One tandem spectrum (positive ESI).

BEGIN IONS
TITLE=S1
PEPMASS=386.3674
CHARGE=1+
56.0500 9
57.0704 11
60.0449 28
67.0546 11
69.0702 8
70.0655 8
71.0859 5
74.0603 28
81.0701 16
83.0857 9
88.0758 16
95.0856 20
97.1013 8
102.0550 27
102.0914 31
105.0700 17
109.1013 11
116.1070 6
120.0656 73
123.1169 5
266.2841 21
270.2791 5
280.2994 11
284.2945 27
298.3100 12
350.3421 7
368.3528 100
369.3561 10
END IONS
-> Low-mass fragments fit 120.0656 C4H10NO3+, 109.1013 C8H13+, 105.0700 C8H9+, 102.0550 C4H8NO2+, 97.1013 C7H13+, 95.0856 C7H11+, 88.0758 C4H10NO+, 83.0857 C6H11+, 81.0701 C6H9+, 74.0603 C3H8NO+, 71.0859 C5H11+, 70.0655 C4H8N+, 69.0702 C5H9+, 67.0546 C5H7+, 60.0449 C2H6NO+, 57.0704 C4H9+, 56.0500 C3H6N+. Eluted at 5.7 min.

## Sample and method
Species: Homo sapiens
MS platform: Q Exactive
Material: feces
Method: C18 positive ESI, Q Exactive
Clinical group: healthy
Extract: ethanol-water (9:1)
Dataset: Amerindians UrbanizationGradient
